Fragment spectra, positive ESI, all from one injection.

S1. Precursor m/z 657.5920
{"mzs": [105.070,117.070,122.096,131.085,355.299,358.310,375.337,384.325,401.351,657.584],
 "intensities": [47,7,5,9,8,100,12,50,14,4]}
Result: By mass alone: 117.070 C9H9+, 105.070 C8H9+. No formula scored well. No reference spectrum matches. RT 1349 s.

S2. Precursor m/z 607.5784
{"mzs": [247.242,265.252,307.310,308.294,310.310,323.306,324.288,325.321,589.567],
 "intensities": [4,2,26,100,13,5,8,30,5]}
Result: Best ion formula, uncertain: C38H75N2O3+. This ion alone may not settle the call. RT 1349 s.

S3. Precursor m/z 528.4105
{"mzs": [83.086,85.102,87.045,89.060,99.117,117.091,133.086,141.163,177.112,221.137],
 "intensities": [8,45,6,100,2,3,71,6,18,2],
 "label": ["C6H11+","C6H13+","C4H7O2+","C4H9O2+","","","C6H13O3+","","C8H17O4+",""]}
Result: Tentatively CCCCCCCCCCOCCOCCOCCOCCOCCOCCOCCOCCO or a related isomer (C26H54O9, [M+NH4]+). Class: Organooxygen compounds. RT 1350 s.
Possible structures for C26H54O9 [M+NH4]+ (probability): CCCCCCCCCCOCCOCCOCCOCCOCCOCCOCCOCCO 47%; CC(C)CCCCCCCOCCOCCOCCOCCOCCOCCOCCOCCO 8%; CCCCCC(CCC)COCCOCCOCCOCCOCCOCCOCCOCCO 4%; not listed 41%

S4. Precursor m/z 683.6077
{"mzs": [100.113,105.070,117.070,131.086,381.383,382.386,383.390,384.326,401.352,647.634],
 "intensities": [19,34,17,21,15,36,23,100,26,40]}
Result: Neutral losses: HCl to 647.634. By mass alone: 131.086 C10H11+, 117.070 C9H9+, 105.070 C8H9+, 100.113 C6H14N+. No formula scored well. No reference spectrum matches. RT 1353 s.

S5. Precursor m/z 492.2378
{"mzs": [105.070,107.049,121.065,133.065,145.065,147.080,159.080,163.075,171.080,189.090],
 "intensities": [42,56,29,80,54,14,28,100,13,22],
 "label": ["C8H9+","C7H7O+","C8H9O+","C9H9O+","C10H9O+","C10H11O+","C11H11O+","C10H11O2+","",""]}
Result: C29H34NO6+; most likely C29H30O6 as [M+NH4]+. No structure assigned. Class: Benzene and substituted derivatives. RT 1353 s.
Possible structures for C29H30O6 [M+NH4]+ (probability): c1ccc(OCC2CO2)c(Cc2cccc(Cc3ccccc3OCC3CO3)c2OCC2CO2)c1 9%; CC(c1ccc(OCC2CO2)cc1)(c1ccc(OCC2CO2)cc1)c1ccc(OCC2CO2)cc1 6%; c1cc(OCC2CO2)ccc1Cc1ccc(Cc2ccc(OCC3CO3)cc2)c(OCC2CO2)c1 4%; not listed 81%

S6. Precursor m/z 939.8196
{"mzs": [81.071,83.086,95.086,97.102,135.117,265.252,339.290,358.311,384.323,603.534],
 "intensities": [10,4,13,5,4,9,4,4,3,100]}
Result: By mass alone: 95.086 C7H11+, 81.071 C6H9+. No formula scored well. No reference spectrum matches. RT 1353 s.

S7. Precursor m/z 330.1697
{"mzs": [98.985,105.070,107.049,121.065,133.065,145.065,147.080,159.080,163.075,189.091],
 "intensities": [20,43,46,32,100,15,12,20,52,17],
 "label": ["","C8H9+","C7H7O+","C8H9O+","C9H9O+","C10H9O+","C10H11O+","C11H11O+","C10H11O2+",""]}
Result: Tentatively c1cc(OCC2CO2)ccc1Cc1ccc(OCC2CO2)cc1 or a related isomer (C19H20O4, [M+NH4]+). RT 1354 s.
Possible structures for C19H20O4 [M+NH4]+ (probability): c1cc(OCC2CO2)ccc1Cc1ccc(OCC2CO2)cc1 18%; c1ccc(OCC2CO2)c(Cc2ccccc2OCC2CO2)c1 12%; c1ccc(OCC2CO2)c(Cc2ccc(OCC3CO3)cc2)c1 7%; not listed 63%

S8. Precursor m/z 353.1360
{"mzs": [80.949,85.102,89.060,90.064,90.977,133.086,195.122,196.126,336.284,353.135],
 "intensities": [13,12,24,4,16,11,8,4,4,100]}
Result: By mass alone: 133.086 C6H13O3+, 89.060 C4H9O2+, 85.102 C6H13+. Commonly read as 133.086 (polyethylene glycol unit), 89.060 (polyethylene glycol unit), though other structures fit. No formula scored well. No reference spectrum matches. RT 1354 s.

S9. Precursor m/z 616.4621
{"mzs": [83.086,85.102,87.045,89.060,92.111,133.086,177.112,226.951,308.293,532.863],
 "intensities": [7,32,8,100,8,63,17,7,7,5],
 "label": ["C6H11+","C6H13+","C4H7O2+","C4H9O2+","","C6H13O3+","C8H17O4+","","",""]}
Result: Tentatively CCCCCCCCCCOCCOCCOCCOCCOCCOCCOCCOCCOCCOCCO or a related isomer (C30H62O11, [M+NH4]+). RT 1354 s.
Possible structures for C30H62O11 [M+NH4]+ (probability): CCCCCCCCCCOCCOCCOCCOCCOCCOCCOCCOCCOCCOCCO 36%; not listed 64%

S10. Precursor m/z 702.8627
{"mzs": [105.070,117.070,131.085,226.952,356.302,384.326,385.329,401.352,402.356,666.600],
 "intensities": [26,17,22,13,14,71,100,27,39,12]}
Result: By mass alone: 131.085 C10H11+, 117.070 C9H9+, 105.070 C8H9+. No formula scored well. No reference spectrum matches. RT 1355 s.

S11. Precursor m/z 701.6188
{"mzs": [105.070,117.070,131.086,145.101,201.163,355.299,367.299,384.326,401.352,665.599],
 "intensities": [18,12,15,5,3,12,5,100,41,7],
 "label": ["C8H9+","C9H9+","C10H11+","C11H13+","","","","","","C44H77N2O2+ (loss of 2 H2O)"]}
Result: Best ion formula, uncertain: C44H81N2O4+. RT 1356 s.
Possible structures for C44H80N2O4 [M+H]+ (probability): CCCCCCC(O)CCCCCCCCCCC(=O)NCc1cccc(CNC(=O)CCCCCCCCCCC(O)CCCCCC)c1 42%; not listed 58%

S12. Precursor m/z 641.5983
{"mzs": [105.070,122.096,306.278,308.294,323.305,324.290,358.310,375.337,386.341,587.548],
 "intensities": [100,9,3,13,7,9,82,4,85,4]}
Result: Best ion formula, uncertain: C42H77N2O2+. This scan alone may not settle the call. RT 1358 s.

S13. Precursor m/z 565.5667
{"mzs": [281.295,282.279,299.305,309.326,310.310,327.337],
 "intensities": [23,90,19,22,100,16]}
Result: Composition C36H73N2O2+; not identified further. RT 1358 s.

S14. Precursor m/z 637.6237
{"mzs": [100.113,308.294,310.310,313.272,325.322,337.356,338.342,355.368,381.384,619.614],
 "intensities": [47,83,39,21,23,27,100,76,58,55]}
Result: C40H81N2O3+; most likely C40H80N2O3 as [M+H]+. No structure assigned. RT 1359 s.

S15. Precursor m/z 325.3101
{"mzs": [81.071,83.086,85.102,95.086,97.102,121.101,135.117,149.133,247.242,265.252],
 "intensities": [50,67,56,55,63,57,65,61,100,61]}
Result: By mass alone: 121.101 C9H13+, 97.102 C7H13+, 95.086 C7H11+, 85.102 C6H13+, 83.086 C6H11+, 81.071 C6H9+. No formula scored well. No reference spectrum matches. RT 1359 s.

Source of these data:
Sample origin: Homo sapiens
Instrument: Exactive (Thermo Scientific)
Preparation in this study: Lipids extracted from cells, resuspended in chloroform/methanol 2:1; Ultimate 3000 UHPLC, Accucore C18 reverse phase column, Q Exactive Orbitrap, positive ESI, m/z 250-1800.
Run details: extract: chloroform/methanol; treatment: palmitate; material: hepatoma cells; strain: HepG2
Title: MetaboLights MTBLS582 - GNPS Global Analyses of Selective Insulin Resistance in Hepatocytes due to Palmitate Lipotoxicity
